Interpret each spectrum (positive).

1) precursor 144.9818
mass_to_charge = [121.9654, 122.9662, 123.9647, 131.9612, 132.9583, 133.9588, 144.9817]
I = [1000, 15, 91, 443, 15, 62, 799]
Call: Likely inorganic or metal-containing ion. Retention time: 7.4 min.

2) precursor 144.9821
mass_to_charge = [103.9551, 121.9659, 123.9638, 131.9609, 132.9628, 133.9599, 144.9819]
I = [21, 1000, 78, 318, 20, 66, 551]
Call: Likely inorganic or metal-containing ion. Retention time: 7.6 min.

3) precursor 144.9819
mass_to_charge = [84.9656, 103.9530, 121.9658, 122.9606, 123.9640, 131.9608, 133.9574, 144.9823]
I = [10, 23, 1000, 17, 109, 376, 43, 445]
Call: Likely inorganic or metal-containing ion. Retention time: 7.7 min.

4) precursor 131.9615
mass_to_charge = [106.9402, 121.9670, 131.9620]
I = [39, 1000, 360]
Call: Likely inorganic or metal-containing ion. A better scan would help confirm this. Retention time: 7.5 min.

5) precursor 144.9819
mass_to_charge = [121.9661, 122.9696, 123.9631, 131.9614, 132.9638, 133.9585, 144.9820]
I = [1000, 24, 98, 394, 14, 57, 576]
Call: Likely inorganic or metal-containing ion. Retention time: 7.6 min.

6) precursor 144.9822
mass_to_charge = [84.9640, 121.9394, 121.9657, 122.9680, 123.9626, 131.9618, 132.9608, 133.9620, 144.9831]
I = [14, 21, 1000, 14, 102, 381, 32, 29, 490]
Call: Likely inorganic or metal-containing ion. Retention time: 7.4 min.

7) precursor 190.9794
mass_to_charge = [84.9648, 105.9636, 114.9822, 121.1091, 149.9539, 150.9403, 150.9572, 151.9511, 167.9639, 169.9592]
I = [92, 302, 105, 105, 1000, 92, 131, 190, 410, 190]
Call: Likely inorganic or metal-containing ion. Retention time: 7.4 min.

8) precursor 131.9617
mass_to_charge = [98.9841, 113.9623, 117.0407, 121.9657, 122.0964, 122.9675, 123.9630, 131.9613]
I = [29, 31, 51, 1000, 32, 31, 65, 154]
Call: Likely inorganic or metal-containing ion. A better scan would help confirm this. Retention time: 7.5 min.

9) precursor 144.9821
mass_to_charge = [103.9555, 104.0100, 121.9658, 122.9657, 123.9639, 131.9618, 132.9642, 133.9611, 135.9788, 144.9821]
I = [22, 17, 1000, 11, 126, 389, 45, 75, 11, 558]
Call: Likely inorganic or metal-containing ion. Retention time: 7.4 min.

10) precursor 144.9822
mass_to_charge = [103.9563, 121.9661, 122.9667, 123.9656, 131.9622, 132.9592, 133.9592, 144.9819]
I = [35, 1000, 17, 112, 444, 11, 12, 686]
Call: Likely inorganic or metal-containing ion. Retention time: 7.4 min.

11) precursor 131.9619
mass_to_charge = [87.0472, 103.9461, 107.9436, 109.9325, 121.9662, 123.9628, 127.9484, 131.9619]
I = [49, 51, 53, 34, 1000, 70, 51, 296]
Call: Likely inorganic or metal-containing ion. A better scan would help confirm this. Retention time: 7.5 min.

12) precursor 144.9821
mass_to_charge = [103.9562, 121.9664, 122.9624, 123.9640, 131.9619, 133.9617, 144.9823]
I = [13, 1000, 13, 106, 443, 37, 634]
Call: Likely inorganic or metal-containing ion. Retention time: 7.6 min.

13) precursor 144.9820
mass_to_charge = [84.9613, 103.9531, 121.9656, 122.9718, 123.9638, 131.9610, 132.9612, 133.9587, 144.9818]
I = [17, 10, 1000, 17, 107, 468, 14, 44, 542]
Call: Likely inorganic or metal-containing ion. Retention time: 7.7 min.

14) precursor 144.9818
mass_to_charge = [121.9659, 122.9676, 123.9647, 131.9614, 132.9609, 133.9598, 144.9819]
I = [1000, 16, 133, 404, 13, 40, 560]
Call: Likely inorganic or metal-containing ion. Retention time: 7.5 min.

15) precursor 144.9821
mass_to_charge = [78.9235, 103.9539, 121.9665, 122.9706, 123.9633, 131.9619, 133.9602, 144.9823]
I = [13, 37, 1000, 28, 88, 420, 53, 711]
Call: Likely inorganic or metal-containing ion. Retention time: 7.4 min.

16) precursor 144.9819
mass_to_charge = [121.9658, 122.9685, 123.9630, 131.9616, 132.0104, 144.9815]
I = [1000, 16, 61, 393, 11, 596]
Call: Likely inorganic or metal-containing ion. Retention time: 7.5 min.

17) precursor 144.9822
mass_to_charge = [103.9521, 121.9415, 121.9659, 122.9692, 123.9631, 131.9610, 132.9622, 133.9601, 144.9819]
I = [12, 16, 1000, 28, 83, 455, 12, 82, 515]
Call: Likely inorganic or metal-containing ion. Retention time: 7.7 min.

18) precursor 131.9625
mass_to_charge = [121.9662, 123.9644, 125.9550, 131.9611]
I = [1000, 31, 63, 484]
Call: Likely inorganic or metal-containing ion. A better scan would help confirm this. Retention time: 7.5 min.

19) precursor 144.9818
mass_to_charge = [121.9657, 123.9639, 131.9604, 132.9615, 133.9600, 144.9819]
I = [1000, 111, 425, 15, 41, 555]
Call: Likely inorganic or metal-containing ion. Retention time: 7.5 min.

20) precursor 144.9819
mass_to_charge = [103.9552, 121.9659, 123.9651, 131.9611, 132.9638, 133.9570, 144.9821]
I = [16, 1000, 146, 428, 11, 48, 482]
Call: Likely inorganic or metal-containing ion. Retention time: 7.5 min.

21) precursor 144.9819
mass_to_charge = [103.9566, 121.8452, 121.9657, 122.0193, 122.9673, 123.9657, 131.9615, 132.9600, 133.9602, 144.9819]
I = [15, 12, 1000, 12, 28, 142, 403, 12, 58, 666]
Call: Likely inorganic or metal-containing ion. Retention time: 7.6 min.

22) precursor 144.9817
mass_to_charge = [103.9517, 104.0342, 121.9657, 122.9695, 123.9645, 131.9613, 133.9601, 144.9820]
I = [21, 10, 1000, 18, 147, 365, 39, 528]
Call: Likely inorganic or metal-containing ion. Retention time: 7.6 min.

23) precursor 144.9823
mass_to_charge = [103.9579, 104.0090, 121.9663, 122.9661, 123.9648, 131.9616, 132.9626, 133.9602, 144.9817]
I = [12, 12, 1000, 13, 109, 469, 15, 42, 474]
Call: Likely inorganic or metal-containing ion. Retention time: 7.7 min.

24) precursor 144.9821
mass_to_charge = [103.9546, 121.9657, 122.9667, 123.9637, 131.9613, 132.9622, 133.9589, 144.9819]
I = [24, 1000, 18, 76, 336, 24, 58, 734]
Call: Likely inorganic or metal-containing ion. Retention time: 7.4 min.

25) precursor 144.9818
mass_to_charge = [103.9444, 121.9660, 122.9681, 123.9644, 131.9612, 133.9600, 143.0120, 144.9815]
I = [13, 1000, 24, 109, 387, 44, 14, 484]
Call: Likely inorganic or metal-containing ion. Retention time: 7.5 min.

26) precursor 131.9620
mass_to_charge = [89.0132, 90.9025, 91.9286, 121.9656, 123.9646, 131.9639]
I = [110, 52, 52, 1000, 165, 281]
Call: Likely inorganic or metal-containing ion. A better scan would help confirm this. Retention time: 7.5 min.

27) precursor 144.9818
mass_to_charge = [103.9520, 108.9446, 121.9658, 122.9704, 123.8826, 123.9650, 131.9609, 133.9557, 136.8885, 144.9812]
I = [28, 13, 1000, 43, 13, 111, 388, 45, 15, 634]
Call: Likely inorganic or metal-containing ion. Retention time: 7.4 min.

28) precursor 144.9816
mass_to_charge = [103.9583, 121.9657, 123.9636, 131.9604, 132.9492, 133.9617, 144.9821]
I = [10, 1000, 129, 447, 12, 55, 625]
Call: Likely inorganic or metal-containing ion. Retention time: 7.7 min.

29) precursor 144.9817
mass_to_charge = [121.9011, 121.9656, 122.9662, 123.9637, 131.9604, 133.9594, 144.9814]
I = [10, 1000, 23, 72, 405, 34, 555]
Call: Likely inorganic or metal-containing ion. Retention time: 7.5 min.

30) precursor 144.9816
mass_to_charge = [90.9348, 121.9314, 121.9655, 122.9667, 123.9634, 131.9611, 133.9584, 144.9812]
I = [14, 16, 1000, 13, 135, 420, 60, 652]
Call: Likely inorganic or metal-containing ion. Retention time: 7.6 min.

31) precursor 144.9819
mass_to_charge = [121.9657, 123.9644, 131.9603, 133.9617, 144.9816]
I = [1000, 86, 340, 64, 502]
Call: Likely inorganic or metal-containing ion. Retention time: 7.6 min.

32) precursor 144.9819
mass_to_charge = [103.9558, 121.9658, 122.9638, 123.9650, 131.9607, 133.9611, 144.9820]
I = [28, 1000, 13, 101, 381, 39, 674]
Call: Likely inorganic or metal-containing ion. Retention time: 7.5 min.

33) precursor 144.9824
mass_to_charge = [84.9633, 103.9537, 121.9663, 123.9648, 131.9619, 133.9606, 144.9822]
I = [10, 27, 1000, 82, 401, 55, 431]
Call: Likely inorganic or metal-containing ion. Retention time: 7.7 min.

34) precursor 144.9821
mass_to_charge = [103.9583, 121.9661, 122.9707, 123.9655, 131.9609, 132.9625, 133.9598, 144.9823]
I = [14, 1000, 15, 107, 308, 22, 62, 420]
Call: Likely inorganic or metal-containing ion. Retention time: 7.6 min.

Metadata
Species: Citrus sinensis
Instrument: maXis 4G
Sample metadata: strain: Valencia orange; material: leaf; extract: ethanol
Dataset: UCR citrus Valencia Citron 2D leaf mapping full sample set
